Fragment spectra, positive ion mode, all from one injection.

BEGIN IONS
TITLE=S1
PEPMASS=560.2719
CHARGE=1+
120.0808 17 C8H10N+
141.1022 11 C7H13N2O+
148.0605 2
169.0972 22 C8H13N2O2+
217.1337 5 C13H17N2O+
245.1133 100 C10H17N2O5+
246.1169 6
298.1549 3
316.1656 9 C17H22N3O3+
392.1817 13 C19H26N3O6+
560.2723 6 C27H38N5O8+ precursor
END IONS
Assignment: [M+H]+ of C27H37N5O8; probably CC(N)C(=O)N1CCCC1C(=O)NC(Cc1ccccc1)C(=O)N1CCCC1C(=O)NC(CCC(=O)O)C(=O)O or a near isomer. Estimated probability 0.78. Eluted at 2.5 min.
Possible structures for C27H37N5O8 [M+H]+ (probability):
- CC(N)C(=O)N1CCCC1C(=O)NC(Cc1ccccc1)C(=O)N1CCCC1C(=O)NC(CCC(=O)O)C(=O)O 0.78
- none of these 0.22

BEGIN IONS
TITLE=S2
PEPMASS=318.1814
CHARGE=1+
120.0808 49 C8H10N+
121.0841 3
136.0757 2
141.1022 4
166.0863 100 C9H12NO2+
167.0896 6
186.0914 6 C12H12NO+
188.0706 58 C11H10NO2+
189.0739 3
205.0972 73 C11H13N2O2+
206.1008 5
231.0893 3
231.1129 91 C13H15N2O2+
232.1164 8
259.1078 7 C14H15N2O3+
277.1183 43
277.1536 5 C15H21N2O3+
278.1218 4
318.1813 11 C17H24N3O3+ precursor
END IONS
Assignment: [M+H]+ of C17H23N3O3; probably H-ile-trp-oh, CCC(C)C(N)C(=O)NC(Cc1c[nH]c2ccccc12)C(=O)O or a near isomer. Estimated probability 0.79. Eluted at 2.6 min.
Possible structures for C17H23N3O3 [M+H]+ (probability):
- H-ile-trp-oh, CCC(C)C(N)C(=O)NC(Cc1c[nH]c2ccccc12)C(=O)O 0.07
- Leu-Trp, CC(C)CC(N)C(=O)NC(Cc1c[nH]c2ccccc12)C(=O)O 0.03
- none of these 0.90

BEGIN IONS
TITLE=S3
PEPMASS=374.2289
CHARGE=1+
102.0550 7 C4H8NO2+
116.0706 7 C5H10NO2+
129.0657 6 C5H9N2O2+
129.1023 5 C6H13N2O+
130.0862 7 C6H12NO2+
132.1019 84 C6H14NO2+
141.0658 7 C6H9N2O2+
143.1179 18 C7H15N2O+
159.0918 7 C10H11N2+
171.1128 9 C8H15N2O2+
187.0866 6 C11H11N2O+
188.0705 39 C11H10NO2+
197.1284 62 C10H17N2O2+
205.0972 24 C11H13N2O2+
210.0914 8
215.1391 100 C10H19N2O3+
225.1233 18 C11H17N2O3+
228.0150 8
243.1340 32 C11H19N2O4+
245.1862 9 C12H25N2O3+
252.1379 8
276.1340 9 C14H18N3O3+
285.1597 8 C17H21N2O2+
297.1596 20
312.1594 22
315.1702 65
339.1703 18
357.1808 8
END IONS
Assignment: Tentative composition C17H32N3O6+. Estimated probability 0.81. Eluted at 2.6 min.
Possible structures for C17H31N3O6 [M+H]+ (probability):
- CC(C)CC(NC(=O)C(CC(C)C)NC(=O)CCC(N)C(=O)O)C(=O)O 0.08
- Glu-Ile-Leu, CCC(C)C(NC(=O)C(N)CCC(=O)O)C(=O)NC(CC(C)C)C(=O)O 0.08
- Glu-Leu-Leu, CC(C)CC(NC(=O)C(CC(C)C)NC(=O)C(N)CCC(=O)O)C(=O)O 0.07
- Glu-Leu-Ile, CCC(C)C(NC(=O)C(CC(C)C)NC(=O)C(N)CCC(=O)O)C(=O)O 0.04
- none of these 0.73

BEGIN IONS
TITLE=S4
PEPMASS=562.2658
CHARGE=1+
176.0705 3 C10H10NO2+
229.1547 5 C11H21N2O3+
246.1600 3 C14H20N3O+
254.1288 4 C15H16N3O+
266.1286 1 C16H16N3O+
274.1548 2 C15H20N3O2+
385.1868 1 C20H25N4O4+
387.2184 1
394.1874 1 C21H24N5O3+
395.1718 1 C21H23N4O4+
397.1871 6 C21H25N4O4+
398.1907 1
403.2127 4
412.1978 3 C21H26N5O4+
422.1823 3 C22H24N5O4+
423.1643 1 C22H23N4O5+
431.2079 3 C25H27N4O3+
440.1927 2 C22H26N5O5+
498.2504 1 C29H32N5O3+
516.2604 6 C29H34N5O4+
517.2635 1
518.2758 1 C29H36N5O4+
534.2709 16 C29H36N5O5+
535.2740 4
544.2554 17 C30H34N5O5+
544.3433 1
545.2584 3
562.2662 100 C30H36N5O6+ precursor
END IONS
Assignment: Tentative composition C30H36N5O6+. Estimated probability 0.56. Eluted at 2.8 min.

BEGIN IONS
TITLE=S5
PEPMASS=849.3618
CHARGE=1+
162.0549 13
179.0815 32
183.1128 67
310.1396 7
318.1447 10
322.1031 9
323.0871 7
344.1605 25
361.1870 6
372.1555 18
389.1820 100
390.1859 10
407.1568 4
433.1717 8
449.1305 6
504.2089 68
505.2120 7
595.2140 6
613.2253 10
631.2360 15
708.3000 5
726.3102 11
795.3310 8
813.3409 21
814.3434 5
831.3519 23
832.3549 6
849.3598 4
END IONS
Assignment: Losses from the precursor: H2O to 831.3519, 2 H2O to 813.3409. No formula scored well. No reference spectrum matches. Eluted at 2.8 min.

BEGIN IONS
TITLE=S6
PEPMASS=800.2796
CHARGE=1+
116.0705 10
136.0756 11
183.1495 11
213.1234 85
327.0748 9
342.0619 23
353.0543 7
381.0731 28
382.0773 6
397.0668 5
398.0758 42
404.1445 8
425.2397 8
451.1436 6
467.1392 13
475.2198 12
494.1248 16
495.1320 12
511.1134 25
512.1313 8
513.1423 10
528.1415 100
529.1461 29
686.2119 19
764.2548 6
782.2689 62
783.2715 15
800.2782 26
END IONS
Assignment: Losses from the precursor: H2O to 782.2689. Fragments with one fitting formula: 116.0705 C5H10NO2+. No formula scored well. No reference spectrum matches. Eluted at 2.9 min.

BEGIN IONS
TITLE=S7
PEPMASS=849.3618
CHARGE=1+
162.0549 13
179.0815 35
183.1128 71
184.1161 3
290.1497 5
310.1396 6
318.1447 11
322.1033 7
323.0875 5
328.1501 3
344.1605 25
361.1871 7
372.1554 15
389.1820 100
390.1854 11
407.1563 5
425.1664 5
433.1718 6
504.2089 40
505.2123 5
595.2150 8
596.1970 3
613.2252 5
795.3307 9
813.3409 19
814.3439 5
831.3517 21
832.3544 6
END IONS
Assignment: Losses from the precursor: H2O to 831.3517, 2 H2O to 813.3409. No formula scored well. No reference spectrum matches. Eluted at 2.9 min.

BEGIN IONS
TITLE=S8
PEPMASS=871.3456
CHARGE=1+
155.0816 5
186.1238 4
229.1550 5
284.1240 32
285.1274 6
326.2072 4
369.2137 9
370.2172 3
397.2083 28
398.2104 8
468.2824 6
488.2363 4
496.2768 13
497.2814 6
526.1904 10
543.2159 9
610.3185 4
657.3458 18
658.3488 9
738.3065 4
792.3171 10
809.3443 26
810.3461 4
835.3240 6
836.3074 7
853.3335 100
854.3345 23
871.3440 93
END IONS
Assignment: Losses from the precursor: H2O to 853.3335. Fragments with one fitting formula: 155.0816 C7H11N2O2+. No formula scored well. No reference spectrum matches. Eluted at 2.9 min.

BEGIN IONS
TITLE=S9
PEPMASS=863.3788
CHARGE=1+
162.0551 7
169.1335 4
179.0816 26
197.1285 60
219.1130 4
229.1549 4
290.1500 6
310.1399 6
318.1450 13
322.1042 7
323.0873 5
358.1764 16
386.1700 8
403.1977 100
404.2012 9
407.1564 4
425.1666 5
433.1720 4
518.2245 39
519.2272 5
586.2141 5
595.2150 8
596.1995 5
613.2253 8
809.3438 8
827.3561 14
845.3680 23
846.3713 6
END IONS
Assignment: Losses from the precursor: H2O to 845.3680, 2 H2O to 827.3561. No formula scored well. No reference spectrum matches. Eluted at 3.0 min.

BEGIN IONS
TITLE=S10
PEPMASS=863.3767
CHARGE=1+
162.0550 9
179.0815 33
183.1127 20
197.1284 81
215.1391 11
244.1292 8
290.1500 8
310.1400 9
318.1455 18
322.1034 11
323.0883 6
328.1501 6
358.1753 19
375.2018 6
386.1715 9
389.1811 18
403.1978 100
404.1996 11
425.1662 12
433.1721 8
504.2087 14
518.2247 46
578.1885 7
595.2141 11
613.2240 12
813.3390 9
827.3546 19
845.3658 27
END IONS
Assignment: Losses from the precursor: H2O to 845.3658, 2 H2O to 827.3546. No formula scored well. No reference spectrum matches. Eluted at 3.0 min.

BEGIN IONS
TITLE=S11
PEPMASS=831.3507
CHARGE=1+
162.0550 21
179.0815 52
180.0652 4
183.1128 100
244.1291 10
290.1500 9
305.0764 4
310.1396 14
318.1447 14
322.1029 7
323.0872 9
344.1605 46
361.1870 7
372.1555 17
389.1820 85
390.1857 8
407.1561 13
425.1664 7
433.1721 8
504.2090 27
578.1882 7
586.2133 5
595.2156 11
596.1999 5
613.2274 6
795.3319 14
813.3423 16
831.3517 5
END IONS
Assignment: Losses from the precursor: H2O to 813.3423, 2 H2O to 795.3319. No formula scored well. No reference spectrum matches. Eluted at 3.0 min.

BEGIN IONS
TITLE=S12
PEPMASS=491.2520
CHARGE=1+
104.0529 2
116.0707 6 C5H10NO2+
120.0808 12 C8H10N+
169.0973 2
180.1019 18 C10H14NO2+
185.0920 3
187.1072 3
201.1053 3
213.0869 4 C9H13N2O4+
213.1232 5 C10H17N2O3+
215.1029 2
217.1333 3
229.1005 4
229.1547 3
245.1283 5 C14H17N2O2+
263.1389 7 C14H19N2O3+
277.1546 100 C15H21N2O3+
278.1581 8
376.1688 13
392.1820 3
END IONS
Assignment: Tentative composition C24H35N4O7+. A better scan would help confirm this. Estimated probability 0.72. Eluted at 3.1 min.
Possible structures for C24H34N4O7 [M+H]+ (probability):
- CCC(C)C(NC(=O)C(N)CC(=O)O)C(=O)N1CCCC1C(=O)NC(Cc1ccccc1)C(=O)O 0.14
- CC(C)C(NC(=O)C(N)CCC(=O)O)C(=O)N1CCCC1C(=O)NC(Cc1ccccc1)C(=O)O (in silico) 0.03
- CC(C)CC(NC(=O)C(N)CC(=O)O)C(=O)N1CCCC1C(=O)NC(Cc1ccccc1)C(=O)O (in silico) 0.03
- none of these 0.80

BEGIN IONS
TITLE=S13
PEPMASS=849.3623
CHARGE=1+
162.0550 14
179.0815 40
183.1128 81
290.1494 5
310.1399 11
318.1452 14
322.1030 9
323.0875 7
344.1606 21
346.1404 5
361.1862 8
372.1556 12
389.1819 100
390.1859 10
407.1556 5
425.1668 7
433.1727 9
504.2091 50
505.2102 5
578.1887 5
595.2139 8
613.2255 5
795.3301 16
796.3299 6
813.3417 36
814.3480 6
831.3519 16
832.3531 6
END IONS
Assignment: Losses from the precursor: H2O to 831.3519, 2 H2O to 813.3417, 3 H2O to 795.3301. No formula scored well. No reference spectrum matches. Eluted at 3.1 min.

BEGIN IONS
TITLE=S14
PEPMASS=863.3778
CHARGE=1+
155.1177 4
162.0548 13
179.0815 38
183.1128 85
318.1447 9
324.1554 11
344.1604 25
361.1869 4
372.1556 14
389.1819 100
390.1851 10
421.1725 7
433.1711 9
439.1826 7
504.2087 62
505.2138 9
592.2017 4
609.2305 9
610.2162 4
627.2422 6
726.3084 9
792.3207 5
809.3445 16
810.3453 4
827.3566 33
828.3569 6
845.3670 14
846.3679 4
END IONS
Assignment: Losses from the precursor: H2O to 845.3670, 2 H2O to 827.3566, 3 H2O to 809.3445. No formula scored well. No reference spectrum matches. Eluted at 3.2 min.

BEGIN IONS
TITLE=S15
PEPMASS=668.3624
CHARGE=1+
116.0705 5 C5H10NO2+
120.0806 4
129.1023 9 C6H13N2O+
183.1492 5 C10H19N2O+
184.1079 5 C8H14N3O2+
185.0919 7 C8H13N2O3+
195.0764 20 C9H11N2O3+
211.1440 5 C11H19N2O2+
212.1030 67 C9H14N3O3+
213.0869 37 C9H13N2O4+
215.1390 4
220.1446 5 C12H18N3O+
226.1181 4
229.1544 10 C11H21N2O3+
244.1293 5
247.1289 8
266.1499 24 C13H20N3O3+
307.1763 30
308.1605 83
309.1641 8
325.1871 98
326.1736 9
326.1866 8 C19H24N3O2+
326.2080 4
344.1816 100
345.1851 8
457.2660 15 C21H37N4O7+
668.3620 9 C30H50N7O10+ precursor
END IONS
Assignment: C30H50N7O10+; most likely C30H49N7O10 as [M+H]+. No structure assigned. A better scan would help confirm this. Estimated probability 0.79. Eluted at 3.2 min.

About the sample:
Sample origin: Streptomyces sp.
Mass spectrometer: Q Exactive
Sample: method: C18 reversed phase, positive mode DDA, Q Exactive; material: culture extract; extract: methanol; time: 14 days; medium: ISP-2 agar
Dataset: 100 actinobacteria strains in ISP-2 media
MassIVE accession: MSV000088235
